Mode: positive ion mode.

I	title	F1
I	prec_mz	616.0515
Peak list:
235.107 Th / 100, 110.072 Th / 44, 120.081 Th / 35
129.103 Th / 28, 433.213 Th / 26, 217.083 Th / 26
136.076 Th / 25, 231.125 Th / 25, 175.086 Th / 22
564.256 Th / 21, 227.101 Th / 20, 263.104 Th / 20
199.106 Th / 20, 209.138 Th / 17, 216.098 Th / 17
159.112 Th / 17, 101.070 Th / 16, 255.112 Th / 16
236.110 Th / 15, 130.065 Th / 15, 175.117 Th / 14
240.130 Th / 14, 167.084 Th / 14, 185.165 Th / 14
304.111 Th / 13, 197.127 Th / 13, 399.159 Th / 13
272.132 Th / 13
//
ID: Small ions: 130.065 C9H8N+, 101.070 C4H9N2O+. Formula: undetermined. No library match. Retention time: 4.1 min.

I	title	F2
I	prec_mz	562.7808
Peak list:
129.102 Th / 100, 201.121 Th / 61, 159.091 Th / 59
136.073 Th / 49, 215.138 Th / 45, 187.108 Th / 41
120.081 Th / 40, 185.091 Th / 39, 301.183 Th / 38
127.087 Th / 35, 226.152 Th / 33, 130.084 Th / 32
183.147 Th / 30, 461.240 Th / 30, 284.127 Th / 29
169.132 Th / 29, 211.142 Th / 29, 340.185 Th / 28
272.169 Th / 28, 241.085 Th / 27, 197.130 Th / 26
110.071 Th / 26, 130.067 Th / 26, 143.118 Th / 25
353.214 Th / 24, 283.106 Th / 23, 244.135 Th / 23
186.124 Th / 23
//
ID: Small ions: 127.087 C6H11N2O+. Formula: undetermined. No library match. Retention time: 4.1 min.

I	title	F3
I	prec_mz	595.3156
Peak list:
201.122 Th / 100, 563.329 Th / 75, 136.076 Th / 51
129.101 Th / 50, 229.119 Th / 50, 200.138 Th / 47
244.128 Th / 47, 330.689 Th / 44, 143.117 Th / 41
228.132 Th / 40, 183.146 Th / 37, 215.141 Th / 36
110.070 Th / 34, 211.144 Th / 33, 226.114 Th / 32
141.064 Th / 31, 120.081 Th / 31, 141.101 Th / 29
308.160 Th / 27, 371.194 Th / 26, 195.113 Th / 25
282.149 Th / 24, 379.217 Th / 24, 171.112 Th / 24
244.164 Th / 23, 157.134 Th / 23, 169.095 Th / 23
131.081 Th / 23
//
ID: Small ions: 157.134 C8H17N2O+. Formula: undetermined. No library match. Retention time: 4.2 min.

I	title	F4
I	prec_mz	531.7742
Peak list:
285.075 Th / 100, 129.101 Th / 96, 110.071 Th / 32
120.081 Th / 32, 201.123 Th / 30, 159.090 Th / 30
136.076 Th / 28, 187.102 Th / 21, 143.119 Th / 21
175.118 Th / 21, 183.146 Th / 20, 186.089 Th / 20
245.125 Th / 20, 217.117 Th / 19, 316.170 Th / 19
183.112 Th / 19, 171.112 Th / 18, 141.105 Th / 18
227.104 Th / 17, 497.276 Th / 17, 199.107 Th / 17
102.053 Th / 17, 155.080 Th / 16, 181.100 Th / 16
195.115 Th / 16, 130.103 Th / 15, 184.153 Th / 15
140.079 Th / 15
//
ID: Small ions: 143.119 C7H15N2O+, 136.076 C8H10NO+, 102.053 C4H8NO2+. Often a marker: 136.076 (tyrosine immonium); isomers are possible. Formula: undetermined. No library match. Retention time: 4.2 min.

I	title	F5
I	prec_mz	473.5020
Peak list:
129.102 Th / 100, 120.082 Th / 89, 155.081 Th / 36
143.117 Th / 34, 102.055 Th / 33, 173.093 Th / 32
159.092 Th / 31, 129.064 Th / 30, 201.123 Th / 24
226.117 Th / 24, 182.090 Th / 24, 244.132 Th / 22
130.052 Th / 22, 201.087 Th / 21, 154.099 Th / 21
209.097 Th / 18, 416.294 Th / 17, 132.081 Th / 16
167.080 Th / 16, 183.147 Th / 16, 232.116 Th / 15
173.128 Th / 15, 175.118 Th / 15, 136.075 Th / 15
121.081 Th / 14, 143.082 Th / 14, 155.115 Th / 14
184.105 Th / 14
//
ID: Small ions: 132.081 C9H10N+, 102.055 C4H8NO2+. Formula: undetermined. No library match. Retention time: 4.2 min.

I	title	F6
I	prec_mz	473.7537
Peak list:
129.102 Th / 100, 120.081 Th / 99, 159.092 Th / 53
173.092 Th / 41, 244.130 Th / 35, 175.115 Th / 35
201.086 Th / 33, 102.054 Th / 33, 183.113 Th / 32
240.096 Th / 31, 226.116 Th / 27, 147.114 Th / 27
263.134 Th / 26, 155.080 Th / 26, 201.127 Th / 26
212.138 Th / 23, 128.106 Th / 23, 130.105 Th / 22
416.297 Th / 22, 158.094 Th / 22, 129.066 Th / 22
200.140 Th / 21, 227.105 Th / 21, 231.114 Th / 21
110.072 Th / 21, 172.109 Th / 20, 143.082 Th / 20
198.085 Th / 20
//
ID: Small ions: 102.054 C4H8NO2+. Formula: undetermined. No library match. Retention time: 4.3 min.

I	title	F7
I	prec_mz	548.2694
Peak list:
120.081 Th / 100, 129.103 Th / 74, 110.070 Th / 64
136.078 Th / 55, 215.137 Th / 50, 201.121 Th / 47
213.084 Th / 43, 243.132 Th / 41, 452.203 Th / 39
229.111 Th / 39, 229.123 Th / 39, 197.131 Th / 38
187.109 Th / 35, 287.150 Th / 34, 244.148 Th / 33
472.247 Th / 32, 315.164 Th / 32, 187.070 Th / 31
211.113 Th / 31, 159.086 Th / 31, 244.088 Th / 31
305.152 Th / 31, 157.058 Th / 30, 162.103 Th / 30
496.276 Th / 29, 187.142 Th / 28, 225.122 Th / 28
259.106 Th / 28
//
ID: Formula: undetermined. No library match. Retention time: 4.3 min.

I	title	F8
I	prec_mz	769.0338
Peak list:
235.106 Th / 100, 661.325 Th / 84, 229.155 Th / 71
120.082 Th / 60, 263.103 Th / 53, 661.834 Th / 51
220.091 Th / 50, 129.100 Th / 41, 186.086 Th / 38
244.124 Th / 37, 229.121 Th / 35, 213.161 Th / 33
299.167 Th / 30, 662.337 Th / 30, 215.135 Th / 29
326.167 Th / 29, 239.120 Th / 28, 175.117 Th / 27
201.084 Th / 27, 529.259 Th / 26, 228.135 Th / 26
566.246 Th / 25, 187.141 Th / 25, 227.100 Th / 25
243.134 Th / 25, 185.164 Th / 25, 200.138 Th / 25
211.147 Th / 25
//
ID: Formula: undetermined. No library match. Retention time: 4.3 min.

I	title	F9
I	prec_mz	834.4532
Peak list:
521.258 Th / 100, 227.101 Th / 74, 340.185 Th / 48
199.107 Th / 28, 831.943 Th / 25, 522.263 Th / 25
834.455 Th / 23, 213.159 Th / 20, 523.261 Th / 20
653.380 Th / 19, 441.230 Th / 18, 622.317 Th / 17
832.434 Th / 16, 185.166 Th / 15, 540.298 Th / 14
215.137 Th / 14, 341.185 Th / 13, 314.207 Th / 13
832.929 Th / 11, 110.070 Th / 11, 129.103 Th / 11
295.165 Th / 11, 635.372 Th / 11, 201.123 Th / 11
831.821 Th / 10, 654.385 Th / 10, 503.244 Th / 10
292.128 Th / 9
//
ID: Best ion formula, uncertain: C40H64N7O12+. (p = 0.65). Retention time: 4.5 min.

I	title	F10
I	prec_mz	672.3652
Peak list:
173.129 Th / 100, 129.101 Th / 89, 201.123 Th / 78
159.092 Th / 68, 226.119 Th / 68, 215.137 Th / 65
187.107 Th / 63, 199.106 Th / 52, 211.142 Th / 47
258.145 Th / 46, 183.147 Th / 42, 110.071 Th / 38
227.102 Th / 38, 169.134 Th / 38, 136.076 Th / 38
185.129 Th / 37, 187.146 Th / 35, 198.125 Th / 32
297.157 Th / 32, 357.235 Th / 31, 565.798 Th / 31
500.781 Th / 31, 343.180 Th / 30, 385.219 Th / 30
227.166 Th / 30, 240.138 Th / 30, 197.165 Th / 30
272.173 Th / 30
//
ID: Small ions: 169.134 C9H17N2O+, 136.076 C8H10NO+. Often a marker: 136.076 (tyrosine immonium); isomers are possible. Formula: undetermined. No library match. Retention time: 4.5 min.

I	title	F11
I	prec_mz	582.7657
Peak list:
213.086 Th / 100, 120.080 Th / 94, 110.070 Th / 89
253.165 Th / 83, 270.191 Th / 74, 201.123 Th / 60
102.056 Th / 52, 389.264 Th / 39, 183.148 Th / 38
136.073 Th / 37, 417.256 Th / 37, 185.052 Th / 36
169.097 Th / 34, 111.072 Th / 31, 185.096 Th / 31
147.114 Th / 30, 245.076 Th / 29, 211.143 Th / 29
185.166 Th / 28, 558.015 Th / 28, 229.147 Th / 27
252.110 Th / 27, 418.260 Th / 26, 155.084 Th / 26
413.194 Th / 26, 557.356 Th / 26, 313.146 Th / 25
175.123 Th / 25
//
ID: Small ions: 102.056 C4H8NO2+. Formula: undetermined. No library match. Retention time: 4.5 min.

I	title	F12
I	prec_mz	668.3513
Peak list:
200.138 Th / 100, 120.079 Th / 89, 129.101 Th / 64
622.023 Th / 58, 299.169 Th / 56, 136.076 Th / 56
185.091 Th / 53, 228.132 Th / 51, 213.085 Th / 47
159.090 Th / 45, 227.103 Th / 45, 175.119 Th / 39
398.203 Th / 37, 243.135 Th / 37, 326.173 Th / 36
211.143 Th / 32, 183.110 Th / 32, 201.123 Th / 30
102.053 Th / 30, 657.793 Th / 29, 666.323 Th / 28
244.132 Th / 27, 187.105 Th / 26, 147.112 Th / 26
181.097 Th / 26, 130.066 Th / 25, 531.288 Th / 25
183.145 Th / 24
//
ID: Small ions: 102.053 C4H8NO2+. Formula: undetermined. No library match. Retention time: 4.7 min.

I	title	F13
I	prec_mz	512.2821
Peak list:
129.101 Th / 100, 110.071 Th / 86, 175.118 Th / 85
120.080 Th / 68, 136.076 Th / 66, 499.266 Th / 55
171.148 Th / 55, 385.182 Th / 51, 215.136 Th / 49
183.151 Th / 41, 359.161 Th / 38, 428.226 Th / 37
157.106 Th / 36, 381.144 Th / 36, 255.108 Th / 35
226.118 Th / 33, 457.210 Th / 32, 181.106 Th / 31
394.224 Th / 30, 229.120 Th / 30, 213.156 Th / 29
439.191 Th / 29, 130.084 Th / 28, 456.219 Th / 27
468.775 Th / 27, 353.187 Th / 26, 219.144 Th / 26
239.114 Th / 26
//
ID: Precursor loses C4H8 to 456.219. Formula: undetermined. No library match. Retention time: 4.9 min.

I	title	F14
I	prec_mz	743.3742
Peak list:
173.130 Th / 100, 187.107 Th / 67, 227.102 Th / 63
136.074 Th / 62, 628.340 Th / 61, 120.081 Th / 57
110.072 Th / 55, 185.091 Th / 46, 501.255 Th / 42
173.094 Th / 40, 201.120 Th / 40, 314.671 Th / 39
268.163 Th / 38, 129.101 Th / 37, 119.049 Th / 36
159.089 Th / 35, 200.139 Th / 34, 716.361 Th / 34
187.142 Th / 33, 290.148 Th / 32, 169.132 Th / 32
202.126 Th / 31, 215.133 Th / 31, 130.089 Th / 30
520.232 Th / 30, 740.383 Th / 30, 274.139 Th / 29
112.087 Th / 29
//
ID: Precursor loses HCN to 716.361. Formula: undetermined. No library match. Retention time: 4.9 min.

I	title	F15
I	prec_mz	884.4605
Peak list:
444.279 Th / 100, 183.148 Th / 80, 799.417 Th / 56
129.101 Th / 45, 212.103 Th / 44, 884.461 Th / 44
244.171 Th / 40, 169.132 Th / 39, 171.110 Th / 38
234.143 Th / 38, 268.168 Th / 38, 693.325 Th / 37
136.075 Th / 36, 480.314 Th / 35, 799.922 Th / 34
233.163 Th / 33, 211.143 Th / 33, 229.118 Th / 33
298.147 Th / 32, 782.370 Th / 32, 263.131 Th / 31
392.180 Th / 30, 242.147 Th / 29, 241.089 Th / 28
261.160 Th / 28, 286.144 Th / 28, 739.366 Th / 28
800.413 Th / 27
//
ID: Formula: undetermined. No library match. Retention time: 4.9 min.

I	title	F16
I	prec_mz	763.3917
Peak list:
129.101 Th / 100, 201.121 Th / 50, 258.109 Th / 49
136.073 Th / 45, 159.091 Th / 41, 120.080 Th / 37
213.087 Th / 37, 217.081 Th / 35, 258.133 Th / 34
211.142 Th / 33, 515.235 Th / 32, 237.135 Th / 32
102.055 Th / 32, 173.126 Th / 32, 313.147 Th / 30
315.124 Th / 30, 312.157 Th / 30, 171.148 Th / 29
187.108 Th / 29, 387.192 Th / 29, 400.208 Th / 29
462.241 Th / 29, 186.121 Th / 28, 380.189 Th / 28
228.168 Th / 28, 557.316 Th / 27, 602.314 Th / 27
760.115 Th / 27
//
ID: Small ions: 102.055 C4H8NO2+. Formula: undetermined. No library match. Retention time: 4.9 min.

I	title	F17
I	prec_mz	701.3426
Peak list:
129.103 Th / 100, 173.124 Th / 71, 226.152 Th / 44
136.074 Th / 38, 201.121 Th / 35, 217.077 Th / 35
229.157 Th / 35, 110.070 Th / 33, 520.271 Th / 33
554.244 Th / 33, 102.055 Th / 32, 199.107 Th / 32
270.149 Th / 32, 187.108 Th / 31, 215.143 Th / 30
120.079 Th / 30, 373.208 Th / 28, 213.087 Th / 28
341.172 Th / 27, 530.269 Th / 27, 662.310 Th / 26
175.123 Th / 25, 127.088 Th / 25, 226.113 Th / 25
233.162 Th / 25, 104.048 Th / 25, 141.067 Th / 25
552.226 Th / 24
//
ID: Small ions: 127.088 C6H11N2O+, 102.055 C4H8NO2+. Formula: undetermined. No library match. Retention time: 5.0 min.

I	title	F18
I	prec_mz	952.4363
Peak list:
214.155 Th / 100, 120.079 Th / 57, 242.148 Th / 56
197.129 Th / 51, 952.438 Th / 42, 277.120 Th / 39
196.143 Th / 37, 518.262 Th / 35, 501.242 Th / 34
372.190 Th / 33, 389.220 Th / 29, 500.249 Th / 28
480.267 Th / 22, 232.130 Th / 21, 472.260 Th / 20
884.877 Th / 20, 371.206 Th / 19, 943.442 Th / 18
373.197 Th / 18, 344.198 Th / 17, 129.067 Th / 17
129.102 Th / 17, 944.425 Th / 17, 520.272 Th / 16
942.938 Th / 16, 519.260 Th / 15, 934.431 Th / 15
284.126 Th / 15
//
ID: Precursor loses H2O to 934.431. Formula: undetermined. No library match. Retention time: 5.0 min.

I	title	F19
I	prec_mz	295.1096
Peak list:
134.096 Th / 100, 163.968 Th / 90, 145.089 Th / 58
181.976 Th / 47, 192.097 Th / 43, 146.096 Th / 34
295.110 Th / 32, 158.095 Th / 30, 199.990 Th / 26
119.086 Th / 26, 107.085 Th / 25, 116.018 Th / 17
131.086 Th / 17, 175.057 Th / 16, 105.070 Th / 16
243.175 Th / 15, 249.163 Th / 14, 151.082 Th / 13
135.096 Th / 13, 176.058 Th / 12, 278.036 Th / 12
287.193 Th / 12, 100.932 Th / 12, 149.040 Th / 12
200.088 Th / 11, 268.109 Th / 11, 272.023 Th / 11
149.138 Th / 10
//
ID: C14H19N2O3S+; most likely C14H18N2O3S as [M+H]+. No structure assigned. This scan alone may not settle the call. (p = 0.87). Retention time: 5.2 min.

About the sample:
Organism or sample type: Mus musculus
MS platform: maXis
Preparation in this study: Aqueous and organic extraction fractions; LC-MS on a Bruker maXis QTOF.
Extract: aqueous
Dataset: Mouse dataset
Tags: Mouse
